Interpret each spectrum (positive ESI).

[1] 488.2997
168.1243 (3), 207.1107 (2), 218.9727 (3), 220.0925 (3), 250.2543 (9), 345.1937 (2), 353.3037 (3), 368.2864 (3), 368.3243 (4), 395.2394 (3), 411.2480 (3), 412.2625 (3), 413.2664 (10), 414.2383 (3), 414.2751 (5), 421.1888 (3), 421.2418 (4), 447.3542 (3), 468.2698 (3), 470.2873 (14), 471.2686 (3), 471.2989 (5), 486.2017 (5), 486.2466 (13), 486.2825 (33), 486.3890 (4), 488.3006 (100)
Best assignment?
Best ion formula, uncertain: C26H43NNaO6+. A better scan would help confirm this. RT 9.1 min.

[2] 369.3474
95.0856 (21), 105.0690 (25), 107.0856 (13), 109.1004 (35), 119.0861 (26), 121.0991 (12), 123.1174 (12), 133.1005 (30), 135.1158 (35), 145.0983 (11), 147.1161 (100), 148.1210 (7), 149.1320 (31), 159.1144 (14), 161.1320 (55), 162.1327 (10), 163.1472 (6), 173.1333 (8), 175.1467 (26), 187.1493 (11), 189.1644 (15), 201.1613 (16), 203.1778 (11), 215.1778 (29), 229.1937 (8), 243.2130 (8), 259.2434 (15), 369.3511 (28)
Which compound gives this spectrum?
Tentatively 5-beta-cholestan-3-beta,6-beta-diol, CC(C)CCCC(C)C1CCC2C3CC(O)C4CC(O)CCC4(C)C3CCC12C or a related isomer (C27H48O2, [M+H-2H2O]+). Likely class: Steroids and steroid derivatives. RT 9.2 min.
Ranked candidates: Cholestan-3-One, CC(C)CCCC(C)C1CCC2C3CCC4CC(=O)CCC4(C)C3CCC12C as [M+H-H2O]+, p=0.14; 5-beta-cholestan-3-beta,6-beta-diol, CC(C)CCCC(C)C1CCC2C3CC(O)C4CC(O)CCC4(C)C3CCC12C as [M+H-2H2O]+, p=0.05; CC(C)CCCC(C)C1CCC2C3CCC4CC(O)CC(O)C4(C)C3CCC12C as [M+H-2H2O]+, p=0.05; 5alpha-Hydroxycholesterol, CC(C)CCCC(C)C1CCC2C3CCC4(O)CC(O)CCC4(C)C3CCC12C as [M+H-2H2O]+, p=0.03; 5beta-cholestane-3alpha,7alpha-diol, CC(C)CCCC(C)C1CCC2C3C(O)CC4CC(O)CCC4(C)C3CCC12C as [M+H-2H2O]+, p=0.03; not listed, p=0.70
Peaks: 95.0856: C7H11+; 105.0690: C8H9+; 107.0856: C8H11+; 109.1004: C8H13+; 119.0861: C9H11+; 123.1174: C9H15+; 133.1005: C10H13+; 135.1158: C10H15+; 147.1161: C11H15+; 149.1320: C11H17+; 161.1320: C12H17+; 163.1472: C12H19+; 173.1333: C13H17+; 175.1467: C13H19+; 187.1493: C14H19+; 189.1644: C14H21+; 203.1778: C15H23+; 215.1778: C16H23+; 229.1937: C17H25+; 259.2434: C19H31+; 369.3511: C27H45+ (precursor)

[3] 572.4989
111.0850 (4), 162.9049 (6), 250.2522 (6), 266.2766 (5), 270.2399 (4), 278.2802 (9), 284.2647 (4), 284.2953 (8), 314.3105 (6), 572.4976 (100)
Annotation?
Best ion formula, uncertain: C37H66NO3+. A better scan would help confirm this. RT 9.3 min.

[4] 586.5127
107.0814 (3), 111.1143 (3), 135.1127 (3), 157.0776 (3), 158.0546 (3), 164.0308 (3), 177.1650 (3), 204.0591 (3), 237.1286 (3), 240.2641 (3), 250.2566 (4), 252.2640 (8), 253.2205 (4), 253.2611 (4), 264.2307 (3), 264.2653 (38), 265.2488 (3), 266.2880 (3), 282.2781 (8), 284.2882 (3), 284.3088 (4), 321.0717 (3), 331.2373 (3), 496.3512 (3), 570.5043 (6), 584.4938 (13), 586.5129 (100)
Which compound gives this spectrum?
C36H69NNaO3+; most likely C36H69NO3 as [M+Na]+. No structure assigned. Another ion of the same compound would help confirm this. RT 9.3 min.
Peaks: 164.0308: C6H7NNaO3+; 177.1650: C13H21+; 264.2653: C16H35NNa+; 265.2488: C16H34NaO+; 282.2781: C18H36NO+; 586.5129: C36H69NNaO3+ (precursor)

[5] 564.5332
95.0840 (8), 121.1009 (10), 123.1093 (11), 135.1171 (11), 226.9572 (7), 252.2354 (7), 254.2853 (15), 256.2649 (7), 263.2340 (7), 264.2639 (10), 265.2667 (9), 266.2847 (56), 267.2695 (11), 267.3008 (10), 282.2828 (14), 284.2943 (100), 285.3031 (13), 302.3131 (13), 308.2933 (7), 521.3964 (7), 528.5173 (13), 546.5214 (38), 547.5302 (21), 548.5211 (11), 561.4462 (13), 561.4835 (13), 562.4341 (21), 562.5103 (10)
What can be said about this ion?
C36H70NO3+; most likely C36H69NO3 as [M+H]+. No structure assigned. Likely class: Sphingolipids. RT 9.3 min.
Peaks: 95.0840: C7H11+; 121.1009: C9H13+; 135.1171: C10H15+; 254.2853: C17H36N+; 256.2649: C16H34NO+; 263.2340: C18H31O+; 266.2847: C18H36N+; 267.2695: C18H35O+; 284.2943: C18H38NO+; 308.2933: C20H38NO+; 528.5173: C36H66NO+; 546.5214: C36H68NO2+

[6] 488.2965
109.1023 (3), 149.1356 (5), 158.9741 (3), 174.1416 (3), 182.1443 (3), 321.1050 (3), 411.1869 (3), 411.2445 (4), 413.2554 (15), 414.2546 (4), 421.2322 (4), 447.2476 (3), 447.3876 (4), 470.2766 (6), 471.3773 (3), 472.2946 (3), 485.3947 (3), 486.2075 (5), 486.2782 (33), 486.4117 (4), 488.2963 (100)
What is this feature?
Best ion formula, uncertain: C26H43NNaO6+. A better scan would help confirm this. RT 9.4 min.

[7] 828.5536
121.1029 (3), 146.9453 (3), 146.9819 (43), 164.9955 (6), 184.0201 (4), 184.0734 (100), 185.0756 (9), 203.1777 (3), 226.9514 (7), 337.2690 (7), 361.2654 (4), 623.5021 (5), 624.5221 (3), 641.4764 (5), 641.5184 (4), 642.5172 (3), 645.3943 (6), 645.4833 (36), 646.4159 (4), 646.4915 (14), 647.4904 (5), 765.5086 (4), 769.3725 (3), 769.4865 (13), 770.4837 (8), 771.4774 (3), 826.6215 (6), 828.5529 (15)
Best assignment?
Best ion formula, uncertain: C46H80NNaO8P+. RT 9.4 min.
Peaks: 146.9819: C2H5NaO4P+; 184.0201: C5H7NNaO5+; 337.2690: C19H38NaO3+; 828.5529: C46H80NNaO8P+ (precursor)

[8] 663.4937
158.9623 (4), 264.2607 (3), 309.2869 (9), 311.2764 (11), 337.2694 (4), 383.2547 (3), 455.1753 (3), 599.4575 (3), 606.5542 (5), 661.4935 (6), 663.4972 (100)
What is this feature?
Best ion formula, uncertain: C36H72O8P+. A better scan would help confirm this. RT 9.5 min.

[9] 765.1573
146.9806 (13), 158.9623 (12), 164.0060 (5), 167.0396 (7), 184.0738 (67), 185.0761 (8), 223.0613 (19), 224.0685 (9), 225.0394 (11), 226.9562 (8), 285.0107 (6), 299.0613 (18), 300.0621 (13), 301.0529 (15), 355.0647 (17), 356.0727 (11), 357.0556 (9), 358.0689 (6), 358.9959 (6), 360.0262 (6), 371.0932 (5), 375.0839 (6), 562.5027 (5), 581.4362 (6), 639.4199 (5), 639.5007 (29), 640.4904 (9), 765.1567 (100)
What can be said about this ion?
Reads as siloxane background ion. A better scan would help confirm this. RT 9.6 min.

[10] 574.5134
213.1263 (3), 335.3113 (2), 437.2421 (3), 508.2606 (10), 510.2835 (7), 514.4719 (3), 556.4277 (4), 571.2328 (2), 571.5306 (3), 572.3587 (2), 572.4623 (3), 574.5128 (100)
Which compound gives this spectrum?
The ion is C35H69NNaO3+. Another ion of the same compound would help confirm this. RT 9.6 min.

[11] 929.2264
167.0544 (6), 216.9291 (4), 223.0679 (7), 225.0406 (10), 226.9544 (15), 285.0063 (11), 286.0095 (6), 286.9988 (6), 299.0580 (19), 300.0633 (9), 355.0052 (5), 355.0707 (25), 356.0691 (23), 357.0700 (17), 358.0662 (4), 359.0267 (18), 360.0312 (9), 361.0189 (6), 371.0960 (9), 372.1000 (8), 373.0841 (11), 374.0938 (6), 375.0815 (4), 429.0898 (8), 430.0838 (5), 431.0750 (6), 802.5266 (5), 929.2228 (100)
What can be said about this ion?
Reads as siloxane background ion. RT 9.8 min.

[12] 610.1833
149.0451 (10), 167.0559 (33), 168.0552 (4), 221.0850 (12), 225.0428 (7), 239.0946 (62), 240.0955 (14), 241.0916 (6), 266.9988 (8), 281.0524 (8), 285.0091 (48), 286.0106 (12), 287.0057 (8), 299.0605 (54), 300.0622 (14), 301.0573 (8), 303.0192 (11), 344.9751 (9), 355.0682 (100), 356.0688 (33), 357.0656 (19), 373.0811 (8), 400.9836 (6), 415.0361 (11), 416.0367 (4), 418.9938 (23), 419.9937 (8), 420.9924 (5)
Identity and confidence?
Reads as siloxane background ion. RT 9.8 min.

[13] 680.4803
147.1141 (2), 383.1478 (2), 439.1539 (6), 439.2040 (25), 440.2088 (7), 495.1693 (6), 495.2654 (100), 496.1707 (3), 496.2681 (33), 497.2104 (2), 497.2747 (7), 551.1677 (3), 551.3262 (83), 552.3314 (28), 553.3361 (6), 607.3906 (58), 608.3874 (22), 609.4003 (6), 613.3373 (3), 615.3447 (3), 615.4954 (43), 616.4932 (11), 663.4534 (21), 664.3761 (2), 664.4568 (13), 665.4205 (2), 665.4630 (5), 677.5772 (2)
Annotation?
Best ion formula, uncertain: C42H67NO4P+. Likely class: Organic phosphoric acids and derivatives. RT 9.9 min.
Peaks: 439.2040: C26H32O4P+; 495.2654: C30H40O4P+; 551.3262: C34H48O4P+; 607.3906: C38H56O4P+; 608.3874: C37H55NO4P+; 609.4003: C38H58O4P+; 663.4534: C42H64O4P+

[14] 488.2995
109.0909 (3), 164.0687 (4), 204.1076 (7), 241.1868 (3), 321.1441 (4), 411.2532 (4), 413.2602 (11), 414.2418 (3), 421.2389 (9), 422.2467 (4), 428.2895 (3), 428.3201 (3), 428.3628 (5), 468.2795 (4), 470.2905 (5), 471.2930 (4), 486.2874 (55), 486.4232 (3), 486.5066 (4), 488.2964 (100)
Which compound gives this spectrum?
Best ion formula, uncertain: C26H43NNaO6+. RT 9.9 min.

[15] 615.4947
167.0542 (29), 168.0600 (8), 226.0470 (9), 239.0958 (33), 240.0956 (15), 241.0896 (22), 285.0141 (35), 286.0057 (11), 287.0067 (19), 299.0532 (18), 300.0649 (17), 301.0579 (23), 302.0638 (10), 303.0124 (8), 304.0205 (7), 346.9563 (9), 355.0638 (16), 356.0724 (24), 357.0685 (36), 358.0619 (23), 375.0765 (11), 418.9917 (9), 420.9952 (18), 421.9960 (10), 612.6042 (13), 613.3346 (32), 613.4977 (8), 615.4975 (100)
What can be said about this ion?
Best ion formula, uncertain: C39H67O5+. A better scan would help confirm this. Much of the strong signal is not assigned to this ion. RT 9.9 min.

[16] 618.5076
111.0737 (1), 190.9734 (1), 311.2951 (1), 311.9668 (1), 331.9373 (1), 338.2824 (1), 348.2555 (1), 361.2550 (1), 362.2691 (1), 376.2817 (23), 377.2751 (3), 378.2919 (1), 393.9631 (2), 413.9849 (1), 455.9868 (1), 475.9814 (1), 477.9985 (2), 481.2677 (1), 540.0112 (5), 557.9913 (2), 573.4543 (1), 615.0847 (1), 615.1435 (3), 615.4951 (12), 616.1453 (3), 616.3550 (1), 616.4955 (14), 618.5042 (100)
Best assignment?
Best ion formula, uncertain: C38H68NO5+. RT 10.0 min.

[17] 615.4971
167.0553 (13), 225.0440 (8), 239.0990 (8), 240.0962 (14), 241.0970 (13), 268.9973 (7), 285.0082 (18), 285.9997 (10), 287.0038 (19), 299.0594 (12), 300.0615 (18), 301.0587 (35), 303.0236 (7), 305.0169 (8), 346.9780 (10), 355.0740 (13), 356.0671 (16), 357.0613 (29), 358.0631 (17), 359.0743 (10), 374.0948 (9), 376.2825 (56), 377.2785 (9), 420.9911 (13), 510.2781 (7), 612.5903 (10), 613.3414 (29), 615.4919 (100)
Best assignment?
Best ion formula, uncertain: C37H68NaO5+. A better scan would help confirm this. Much of the strong signal is not assigned to this ion. RT 10.0 min.

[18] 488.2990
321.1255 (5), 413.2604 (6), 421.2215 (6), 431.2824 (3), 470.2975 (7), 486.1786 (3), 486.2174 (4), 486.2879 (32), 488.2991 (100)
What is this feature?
The ion is C26H43NNaO6+. A better scan would help confirm this. RT 10.0 min.

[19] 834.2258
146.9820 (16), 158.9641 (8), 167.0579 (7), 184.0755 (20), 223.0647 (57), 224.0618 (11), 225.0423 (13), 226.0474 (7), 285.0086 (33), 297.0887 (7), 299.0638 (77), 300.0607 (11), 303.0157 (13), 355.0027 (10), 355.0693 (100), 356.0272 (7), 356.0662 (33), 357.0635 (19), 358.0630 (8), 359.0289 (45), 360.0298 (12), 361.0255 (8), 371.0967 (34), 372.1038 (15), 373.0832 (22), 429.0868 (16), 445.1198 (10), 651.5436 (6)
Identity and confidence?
Reads as siloxane background ion. RT 10.1 min.

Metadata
Source given for the study: animalia
Mass spectrometer: maXis
Preparation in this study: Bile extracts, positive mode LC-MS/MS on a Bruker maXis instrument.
Material: bile
Method: positive mode LC-MS/MS, maXis
Title: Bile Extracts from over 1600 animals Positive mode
